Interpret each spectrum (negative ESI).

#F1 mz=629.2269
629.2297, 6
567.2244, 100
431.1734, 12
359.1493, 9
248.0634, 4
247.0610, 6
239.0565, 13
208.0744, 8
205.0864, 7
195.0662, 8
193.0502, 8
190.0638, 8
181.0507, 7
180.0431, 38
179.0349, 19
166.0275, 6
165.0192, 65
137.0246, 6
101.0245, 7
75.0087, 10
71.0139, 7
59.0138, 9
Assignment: Fragments with one fitting formula: 101.0245 C4H5O3-, 75.0087 C2H3O3-, 71.0139 C3H3O2-, 59.0138 C2H3O2-. Formula: undetermined. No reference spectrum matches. Collision energy 27.5.

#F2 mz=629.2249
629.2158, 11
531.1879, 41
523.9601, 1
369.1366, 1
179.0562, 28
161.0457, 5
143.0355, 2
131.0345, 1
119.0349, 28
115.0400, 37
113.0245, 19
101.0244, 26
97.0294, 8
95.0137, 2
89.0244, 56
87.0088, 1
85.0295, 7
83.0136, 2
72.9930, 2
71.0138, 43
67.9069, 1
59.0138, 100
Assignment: Candidate ion formulas, none certain: C32H37O13- (score 0.69, explains 97%); C20H41N2O20- (score 0.09, explains 97%). The first would be C32H38O13 as [M-H]-. If C32H37O13-: fragments: 531.1879 C27H31O11-, 179.0562 C6H11O6-, 161.0457 C6H9O5-, 119.0349 C4H7O4-, 115.0400 C5H7O3-, 113.0245 C5H5O3-, 101.0244 C4H5O3-, 97.0294 C5H5O2-, 89.0244 C3H5O3-, 85.0295 C4H5O2-, 71.0138 C3H3O2-, 59.0138 C2H3O2-. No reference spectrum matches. Collision energy 27.5.

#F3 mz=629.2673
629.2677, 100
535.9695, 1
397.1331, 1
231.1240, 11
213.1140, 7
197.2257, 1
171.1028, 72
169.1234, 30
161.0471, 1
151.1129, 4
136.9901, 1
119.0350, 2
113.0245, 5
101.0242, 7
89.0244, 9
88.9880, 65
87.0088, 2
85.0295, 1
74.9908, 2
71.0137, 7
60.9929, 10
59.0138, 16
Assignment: Candidate ion formulas, none certain: C26H45O17- (score 0.87, explains 90%). If C26H45O17-: fragment formulas: 231.1240 C11H19O5-, 213.1140 C11H17O4-, 171.1028 C9H15O3-, 169.1234 C10H17O2-, 151.1129 C10H15O-, 113.0245 C5H5O3-, 101.0242 C4H5O3-, 89.0244 C3H5O3-, 88.9880 C2HO4-, 71.0137 C3H3O2-, 60.9929 CHO3-, 59.0138 C2H3O2-. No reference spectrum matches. Collision energy 27.5.

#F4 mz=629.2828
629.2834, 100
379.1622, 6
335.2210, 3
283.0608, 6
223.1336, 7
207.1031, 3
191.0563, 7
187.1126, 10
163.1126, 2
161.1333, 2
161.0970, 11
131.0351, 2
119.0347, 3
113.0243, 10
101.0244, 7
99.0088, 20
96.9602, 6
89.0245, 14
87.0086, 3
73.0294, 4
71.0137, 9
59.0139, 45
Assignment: Best ion formula, uncertain: C30H45O14-. Collision energy 27.5.
Annotated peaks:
- m/z 59.0139 C2H3O2-
- m/z 71.0137 C3H3O2-
- m/z 73.0294 C3H5O2-
- m/z 87.0086 C3H3O3-
- m/z 89.0245 C3H5O3-
- m/z 99.0088 C4H3O3-
- m/z 101.0244 C4H5O3-
- m/z 113.0243 C5H5O3-
- m/z 119.0347 C4H7O4-
- m/z 131.0351 C5H7O4-
- m/z 161.0970 C11H13O-
- m/z 161.1333 C12H17-
- m/z 163.1126 C11H15O-
- m/z 187.1126 C13H15O-
- m/z 191.0563 C7H11O6-
- m/z 207.1031 C12H15O3-
- m/z 223.1336 C13H19O3-
- m/z 283.0608 C16H11O5-
- m/z 379.1622 C16H27O10-
- m/z 629.2834 precursor

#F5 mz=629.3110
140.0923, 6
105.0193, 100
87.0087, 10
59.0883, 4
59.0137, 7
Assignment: Candidate ion formulas, none certain: C38H45O8- (score 0.62, explains 78%). The first would be C38H46O8 as [M-H]-. If C38H45O8-: peaks explained: 105.0193 C3H5O4-, 87.0087 C3H3O3-, 59.0137 C2H3O2-. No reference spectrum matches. Collision energy 27.5.

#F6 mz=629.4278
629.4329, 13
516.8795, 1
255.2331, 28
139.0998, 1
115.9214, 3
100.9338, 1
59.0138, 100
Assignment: Candidate ion formulas, none certain: C34H61O10- (score 0.69, explains 74%); C35H57N4O6- (score 0.10, explains 80%). If C34H61O10-: assigned ions: 255.2331 C16H31O2-, 59.0138 C2H3O2-. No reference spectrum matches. Collision energy 27.5.

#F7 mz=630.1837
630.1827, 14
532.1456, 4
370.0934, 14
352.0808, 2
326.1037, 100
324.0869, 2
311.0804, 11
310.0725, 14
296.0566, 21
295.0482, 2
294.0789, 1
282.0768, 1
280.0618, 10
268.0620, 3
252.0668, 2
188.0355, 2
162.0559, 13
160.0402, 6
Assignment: Candidate ion formulas, none certain: C30H32NO14- (score 0.72, explains 98%). The first would be C30H33NO14 as [M-H]-. If C30H32NO14-: fragments: 532.1456 C25H26NO12-, 370.0934 C19H16NO7-, 326.1037 C18H16NO5-, 310.0725 C17H12NO5-, 296.0566 C16H10NO5-, 280.0618 C16H10NO4-, 162.0559 C9H8NO2-, 160.0402 C9H6NO2-. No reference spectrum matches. Collision energy 27.5.

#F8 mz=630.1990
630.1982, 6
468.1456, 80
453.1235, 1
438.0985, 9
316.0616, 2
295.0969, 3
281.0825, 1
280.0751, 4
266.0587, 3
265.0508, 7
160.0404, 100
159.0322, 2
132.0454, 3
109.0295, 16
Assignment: Mass differences fit C6H10O5 to 468.1456. Fragments with one fitting formula: 109.0295 C6H5O2-. Candidate ion formulas, none certain: C34H32NO11- (score 0.34, explains 100%). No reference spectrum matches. Collision energy 27.5.

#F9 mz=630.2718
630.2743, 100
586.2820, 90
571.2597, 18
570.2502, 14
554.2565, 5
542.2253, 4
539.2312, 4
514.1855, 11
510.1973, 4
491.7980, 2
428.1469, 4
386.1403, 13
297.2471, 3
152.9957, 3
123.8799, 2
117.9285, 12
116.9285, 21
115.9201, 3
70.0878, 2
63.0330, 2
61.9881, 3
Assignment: Mass differences fit CO2 to 586.2820, C2H4O2 to 570.2502. Formula: undetermined. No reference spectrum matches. Collision energy 27.5.

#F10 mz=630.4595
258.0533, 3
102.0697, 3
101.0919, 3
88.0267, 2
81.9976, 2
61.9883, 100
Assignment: Candidate ion formulas, none certain: C34H64NO9- (score 0.46, explains 64%). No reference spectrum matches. Collision energy 27.5.

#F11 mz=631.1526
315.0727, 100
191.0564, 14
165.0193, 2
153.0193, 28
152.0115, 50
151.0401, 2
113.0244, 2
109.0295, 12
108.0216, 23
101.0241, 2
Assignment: The ion at 315.0727 would be the monomer if this is a proton-bound dimer. Candidate ion formulas, none certain: C26H31O18- (score 0.83, explains 100%). The first would be C26H32O18 as [M-H]-. If C26H31O18-: fragments: 315.0727 C13H15O9-, 191.0564 C7H11O6-, 153.0193 C7H5O4-, 109.0295 C6H5O2-. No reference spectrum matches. Collision energy 27.5.

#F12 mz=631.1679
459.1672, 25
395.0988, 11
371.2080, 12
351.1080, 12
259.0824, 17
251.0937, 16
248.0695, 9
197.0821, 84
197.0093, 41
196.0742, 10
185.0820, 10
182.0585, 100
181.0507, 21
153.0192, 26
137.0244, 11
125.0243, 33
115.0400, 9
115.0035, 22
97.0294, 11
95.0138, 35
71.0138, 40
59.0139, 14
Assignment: Candidate ion formulas, none certain: C30H31O15- (score 0.72, explains 97%). The first would be C30H32O15 as [M-H]-. If C30H31O15-: peaks explained: 459.1672 C24H27O9-, 395.0988 C18H19O10-, 351.1080 C17H19O8-, 259.0824 C11H15O7-, 251.0937 C13H15O5-, 197.0821 C10H13O4-, 197.0093 C8H5O6-, 185.0820 C9H13O4-, 181.0507 C9H9O4-, 153.0192 C7H5O4-, 137.0244 C7H5O3-, 125.0243 C6H5O3-, 115.0400 C5H7O3-, 115.0035 C4H3O4-, 97.0294 C5H5O2-, 95.0138 C5H3O2-, 71.0138 C3H3O2-, 59.0139 C2H3O2-. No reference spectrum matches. Collision energy 27.5.

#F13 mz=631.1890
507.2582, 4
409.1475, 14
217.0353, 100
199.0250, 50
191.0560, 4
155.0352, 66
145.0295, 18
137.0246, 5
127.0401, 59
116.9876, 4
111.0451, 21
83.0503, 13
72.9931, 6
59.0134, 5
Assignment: Fragments with one fitting formula: 155.0352 C7H7O4-, 127.0401 C6H7O3-, 111.0451 C6H7O2-, 83.0503 C5H7O-, 72.9931 C2HO3-. Formula: undetermined. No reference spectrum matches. Collision energy 27.5.

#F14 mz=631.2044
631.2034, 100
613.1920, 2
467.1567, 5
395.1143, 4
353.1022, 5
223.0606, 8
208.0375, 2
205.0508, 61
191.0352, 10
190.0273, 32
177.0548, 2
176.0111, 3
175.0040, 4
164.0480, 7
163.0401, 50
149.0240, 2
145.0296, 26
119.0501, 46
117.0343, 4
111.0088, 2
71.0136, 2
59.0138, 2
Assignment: Likely formula C31H36O14 ([M-H]-, ion C31H35O14-). Collision energy 27.5.
Annotated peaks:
- m/z 117.0343 C8H5O-
- m/z 119.0501 C8H7O-
- m/z 145.0296 C9H5O2-
- m/z 163.0401 C9H7O3-
- m/z 164.0480 C9H8O3-•
- m/z 190.0273 C10H6O4-•
- m/z 191.0352 C10H7O4-
- m/z 205.0508 C11H9O4-
- m/z 223.0606 C11H11O5-
- m/z 353.1022 C20H17O6-
- m/z 395.1143 C22H19O7-
- m/z 467.1567 C22H27O11- (C9H8O3 lost)
- m/z 631.2034 precursor

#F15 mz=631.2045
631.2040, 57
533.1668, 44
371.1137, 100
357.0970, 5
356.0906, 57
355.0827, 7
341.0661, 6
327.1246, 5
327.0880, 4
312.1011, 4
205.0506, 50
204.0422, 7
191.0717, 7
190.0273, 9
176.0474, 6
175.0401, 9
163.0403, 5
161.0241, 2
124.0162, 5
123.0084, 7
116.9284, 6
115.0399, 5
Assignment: Candidate ion formulas, none certain: C31H35O14- (score 0.57, explains 96%). The first would be C31H36O14 as [M-H]-. If C31H35O14-: main product ions: 533.1668 C26H29O12-, 371.1137 C20H19O7-, 357.0970 C19H17O7-, 355.0827 C19H15O7-, 341.0661 C18H13O7-, 327.1246 C19H19O5-, 205.0506 C11H9O4-, 191.0717 C11H11O3-, 175.0401 C10H7O3-, 163.0403 C9H7O3-, 115.0399 C5H7O3-. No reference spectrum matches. Collision energy 27.5.

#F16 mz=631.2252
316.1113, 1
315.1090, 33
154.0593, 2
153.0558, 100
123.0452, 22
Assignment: Candidate ion formulas, none certain: C28H39O16- (score 0.83, explains 93%). The first would be C28H40O16 as [M-H]-. If C28H39O16-: main product ions: 315.1090 C14H19O8-, 153.0558 C8H9O3-, 123.0452 C7H7O2-. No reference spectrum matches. Collision energy 27.5.

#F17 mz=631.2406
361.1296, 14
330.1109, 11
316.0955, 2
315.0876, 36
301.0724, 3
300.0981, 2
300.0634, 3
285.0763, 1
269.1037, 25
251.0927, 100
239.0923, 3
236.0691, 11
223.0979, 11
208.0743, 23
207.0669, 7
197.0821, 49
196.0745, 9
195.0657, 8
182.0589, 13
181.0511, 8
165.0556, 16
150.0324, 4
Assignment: Best ion formula, uncertain: C32H39O13-. Collision energy 27.5.
Annotated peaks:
- m/z 165.0556 C9H9O3-
- m/z 181.0511 C9H9O4-
- m/z 182.0589 C9H10O4-•
- m/z 195.0657 C10H11O4-
- m/z 197.0821 C10H13O4-
- m/z 207.0669 C11H11O4-
- m/z 208.0743 C11H12O4-•
- m/z 223.0979 C12H15O4-
- m/z 236.0691 C12H12O5-•
- m/z 251.0927 C13H15O5-
- m/z 269.1037 C13H17O6-
- m/z 315.0876 C17H15O6-
- m/z 330.1109 C18H18O6-•
- m/z 361.1296 C19H21O7-

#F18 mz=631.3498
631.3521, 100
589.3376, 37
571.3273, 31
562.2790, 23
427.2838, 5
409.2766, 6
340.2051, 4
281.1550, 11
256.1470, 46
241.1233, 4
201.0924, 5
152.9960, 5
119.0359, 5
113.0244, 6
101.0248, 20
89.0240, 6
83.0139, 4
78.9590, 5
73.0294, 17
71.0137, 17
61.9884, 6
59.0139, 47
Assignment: Best ion formula, uncertain: C35H51O10-. Collision energy 27.5.
Annotated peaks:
- m/z 59.0139 C2H3O2-
- m/z 71.0137 C3H3O2-
- m/z 73.0294 C3H5O2-
- m/z 83.0139 C4H3O2-
- m/z 89.0240 C3H5O3-
- m/z 101.0248 C4H5O3-
- m/z 113.0244 C5H5O3-
- m/z 119.0359 C4H7O4-
- m/z 201.0924 C13H13O2-
- m/z 241.1233 C16H17O2-
- m/z 256.1470 C17H20O2-•
- m/z 281.1550 C19H21O2-
- m/z 409.2766 C27H37O3-
- m/z 562.2790 C30H42O10-•
- m/z 571.3273 C33H47O8- (C2H4O2 lost)
- m/z 589.3376 C33H49O9- (C2H2O lost)
- m/z 631.3521 precursor

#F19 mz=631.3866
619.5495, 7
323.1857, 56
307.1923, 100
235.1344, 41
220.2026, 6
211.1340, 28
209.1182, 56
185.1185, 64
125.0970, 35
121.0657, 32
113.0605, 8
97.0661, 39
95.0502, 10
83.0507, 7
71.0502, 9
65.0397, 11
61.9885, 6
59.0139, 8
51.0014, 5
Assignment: Candidate ion formulas, none certain: C36H55O9- (score 0.52, explains 89%). The first would be C36H56O9 as [M-H]-. If C36H55O9-: peaks explained: 323.1857 C18H27O5-, 307.1923 C18H27O4-, 235.1344 C14H19O3-, 211.1340 C12H19O3-, 209.1182 C12H17O3-, 185.1185 C10H17O3-, 125.0970 C8H13O-, 121.0657 C8H9O-, 113.0605 C6H9O2-, 97.0661 C6H9O-, 95.0502 C6H7O-, 83.0507 C5H7O-, 71.0502 C4H7O-, 65.0397 C5H5-, 59.0139 C2H3O2-. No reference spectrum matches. Collision energy 27.5.

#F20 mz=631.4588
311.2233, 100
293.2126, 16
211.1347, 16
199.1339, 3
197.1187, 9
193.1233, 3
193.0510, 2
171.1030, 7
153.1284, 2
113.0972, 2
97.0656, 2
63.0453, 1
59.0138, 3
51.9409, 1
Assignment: Candidate ion formulas, none certain: C38H63O7- (score 0.81, explains 97%). The first would be C38H64O7 as [M-H]-. If C38H63O7-: fragments: 311.2233 C18H31O4-, 293.2126 C18H29O3-, 211.1347 C12H19O3-, 197.1187 C11H17O3-, 171.1030 C9H15O3-. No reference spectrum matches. Collision energy 27.5.

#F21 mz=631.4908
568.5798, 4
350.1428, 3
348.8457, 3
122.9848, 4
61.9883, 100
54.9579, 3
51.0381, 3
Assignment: Best ion formula, uncertain: C34H67N2O8-. Collision energy 27.5.

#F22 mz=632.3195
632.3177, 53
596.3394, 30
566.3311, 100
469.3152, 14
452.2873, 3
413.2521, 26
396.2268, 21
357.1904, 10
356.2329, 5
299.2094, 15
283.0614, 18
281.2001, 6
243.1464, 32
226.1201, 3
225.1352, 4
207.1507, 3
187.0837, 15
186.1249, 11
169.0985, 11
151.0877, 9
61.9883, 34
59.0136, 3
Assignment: Fragments with one fitting formula: 169.0985 C8H13N2O2-, 151.0877 C8H11N2O-. Formula: undetermined. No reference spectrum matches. Collision energy 27.5.

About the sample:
Study organism: Coptis chinensis
Mass spectrometer: Q Exactive
Project: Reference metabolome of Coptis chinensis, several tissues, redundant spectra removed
